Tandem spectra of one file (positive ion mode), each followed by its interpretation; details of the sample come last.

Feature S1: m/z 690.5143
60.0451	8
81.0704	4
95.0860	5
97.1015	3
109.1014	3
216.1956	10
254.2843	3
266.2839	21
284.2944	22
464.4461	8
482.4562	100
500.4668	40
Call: Fragments: 500.4668 C30H62NO4+, 482.4562 C30H60NO3+. Likely the lipid HexCer 31:1;O4 (C37H71NO10, [M+H]+). RT = 13.0 min

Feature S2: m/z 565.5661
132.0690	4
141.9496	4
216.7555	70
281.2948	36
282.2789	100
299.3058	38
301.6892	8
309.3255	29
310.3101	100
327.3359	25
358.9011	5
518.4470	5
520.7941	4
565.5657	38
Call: Peaks explained: 310.3101 C20H40NO+, 299.3058 C18H39N2O+, 282.2789 C18H36NO+. [M+H]+ of C36H72N2O2; probably N-[2-(hexadecanoylamino)ethyl]octadecanamide, CCCCCCCCCCCCCCCCCC(=O)NCCNC(=O)CCCCCCCCCCCCCCC or a near isomer. Likely class: Fatty Acyls. RT = 13.1 min.
Possible structures for C36H72N2O2 [M+H]+ (probability): N-[2-(hexadecanoylamino)ethyl]octadecanamide, CCCCCCCCCCCCCCCCCC(=O)NCCNC(=O)CCCCCCCCCCCCCCC, p=0.74 | something else, p=0.26

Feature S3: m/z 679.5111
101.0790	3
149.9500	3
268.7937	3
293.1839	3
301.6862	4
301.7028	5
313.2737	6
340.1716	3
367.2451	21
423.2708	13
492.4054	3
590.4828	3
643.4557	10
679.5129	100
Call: Reads as inorganic or metal-containing ion. This scan alone may not settle the call. RT = 13.1 min

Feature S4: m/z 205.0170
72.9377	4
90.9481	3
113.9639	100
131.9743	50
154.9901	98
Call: Probably not a sample metabolite as such: iron adduct ion, FeC7H9N4+. RT = 13.1 min

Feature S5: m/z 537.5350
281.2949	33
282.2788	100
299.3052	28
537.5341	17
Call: Fragment formulas: 299.3052 C18H39N2O+, 282.2788 C18H36NO+, 281.2949 C18H37N2+. [M+H]+ of C34H68N2O2; probably N-[2-(hexadecanoylamino)ethyl]hexadecanamide, CCCCCCCCCCCCCCCC(=O)NCCNC(=O)CCCCCCCCCCCCCCC or a near isomer. Likely class: Fatty Acyls. RT = 13.1 min.
Possible structures for C34H68N2O2 [M+H]+ (probability): N-[2-(hexadecanoylamino)ethyl]hexadecanamide, CCCCCCCCCCCCCCCC(=O)NCCNC(=O)CCCCCCCCCCCCCCC, p=0.73 | 2-hexyl-N-[2-(2-hexyldecanoylamino)ethyl]decanamide, CCCCCCCCC(CCCCCC)C(=O)NCCNC(=O)C(CCCCCC)CCCCCCCC, p=0.04 | something else, p=0.23

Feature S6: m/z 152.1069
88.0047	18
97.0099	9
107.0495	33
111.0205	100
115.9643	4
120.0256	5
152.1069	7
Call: Best ion formula, uncertain: C9H14NO+. Much of the strong signal is not assigned to this ion. RT = 13.2 min

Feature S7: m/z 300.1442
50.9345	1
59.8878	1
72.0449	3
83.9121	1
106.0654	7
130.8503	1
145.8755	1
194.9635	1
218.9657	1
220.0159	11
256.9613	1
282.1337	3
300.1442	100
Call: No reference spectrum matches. No formula scored well. Precursor loses H2O to 282.1337. Low-mass fragments fit 106.0654 C7H8N+, 72.0449 C3H6NO+. RT = 13.3 min

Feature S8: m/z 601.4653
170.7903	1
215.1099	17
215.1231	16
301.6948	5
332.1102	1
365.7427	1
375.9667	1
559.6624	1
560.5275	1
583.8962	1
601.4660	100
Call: Best ion formula, uncertain: C32H66NaO8+. Another ion of the same compound would help confirm this. RT = 13.3 min

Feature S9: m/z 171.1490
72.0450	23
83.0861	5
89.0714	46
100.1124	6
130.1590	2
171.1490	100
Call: Fragment formulas: 89.0714 C3H9N2O+, 72.0450 C3H6NO+. Ion C9H19N2O+, likely [M+H]+ of C9H18N2O; structure open. RT = 13.4 min.
Possible structures for C9H18N2O [M+H]+ (probability): 3-Cyclohexyl-1,1-dimethylurea, CN(C)C(=O)NC1CCCCC1, p=0.28 | something else, p=0.72

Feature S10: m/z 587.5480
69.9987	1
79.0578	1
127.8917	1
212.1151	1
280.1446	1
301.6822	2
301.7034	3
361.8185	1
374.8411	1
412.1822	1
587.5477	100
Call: Ion formula C36H72N2NaO2+; adduct and structure open. Another ion of the same compound would help confirm this. RT = 13.4 min

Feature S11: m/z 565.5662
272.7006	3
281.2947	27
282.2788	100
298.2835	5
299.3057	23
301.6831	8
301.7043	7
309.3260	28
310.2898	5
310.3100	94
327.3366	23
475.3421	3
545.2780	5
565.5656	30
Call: Peaks explained: 310.3100 C20H40NO+, 309.3260 C20H41N2+, 282.2788 C18H36NO+. [M+H]+ of C36H72N2O2; probably N-[2-(hexadecanoylamino)ethyl]octadecanamide, CCCCCCCCCCCCCCCCCC(=O)NCCNC(=O)CCCCCCCCCCCCCCC or a near isomer. RT = 13.5 min.
Possible structures for C36H72N2O2 [M+H]+ (probability): N-[2-(hexadecanoylamino)ethyl]octadecanamide, CCCCCCCCCCCCCCCCCC(=O)NCCNC(=O)CCCCCCCCCCCCCCC, p=0.72 | something else, p=0.28

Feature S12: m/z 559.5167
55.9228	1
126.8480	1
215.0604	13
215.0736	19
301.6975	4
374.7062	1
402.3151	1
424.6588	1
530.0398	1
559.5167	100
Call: Ion formula C34H68N2NaO2+; adduct and structure open. Another ion of the same compound would help confirm this. RT = 13.5 min

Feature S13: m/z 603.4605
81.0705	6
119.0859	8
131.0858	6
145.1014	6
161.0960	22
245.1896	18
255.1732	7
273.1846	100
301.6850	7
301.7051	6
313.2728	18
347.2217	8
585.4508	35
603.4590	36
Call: Fragments: 585.4508 C37H61O5+, 273.1846 C18H25O2+. Best ion formula, uncertain: C37H63O6+. RT = 13.5 min

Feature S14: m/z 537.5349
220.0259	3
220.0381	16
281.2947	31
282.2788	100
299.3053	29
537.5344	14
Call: Assigned ions: 299.3053 C18H39N2O+, 282.2788 C18H36NO+, 281.2947 C18H37N2+. [M+H]+ of C34H68N2O2; probably N-[2-(hexadecanoylamino)ethyl]hexadecanamide, CCCCCCCCCCCCCCCC(=O)NCCNC(=O)CCCCCCCCCCCCCCC or a near isomer. RT = 13.5 min.
Possible structures for C34H68N2O2 [M+H]+ (probability): N-[2-(hexadecanoylamino)ethyl]hexadecanamide, CCCCCCCCCCCCCCCC(=O)NCCNC(=O)CCCCCCCCCCCCCCC, p=0.71 | 2-hexyl-N-[2-(2-hexyldecanoylamino)ethyl]decanamide, CCCCCCCCC(CCCCCC)C(=O)NCCNC(=O)C(CCCCCC)CCCCCCCC, p=0.04 | something else, p=0.25

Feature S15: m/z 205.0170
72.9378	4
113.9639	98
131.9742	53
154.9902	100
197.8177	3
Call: Probably not a sample metabolite as such: iron adduct ion, FeC7H9N4+. RT = 13.6 min

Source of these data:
Species named by the depositors: Synechococcus and Environmental
Mass spectrometer: Q-Exactive HF
Preparation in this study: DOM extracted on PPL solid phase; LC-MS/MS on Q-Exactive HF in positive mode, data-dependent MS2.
Method: Q-Exactive HF, positive mode, MS2
Title: InterLab DOM Comparison Lab 8 - Raw and mzML files
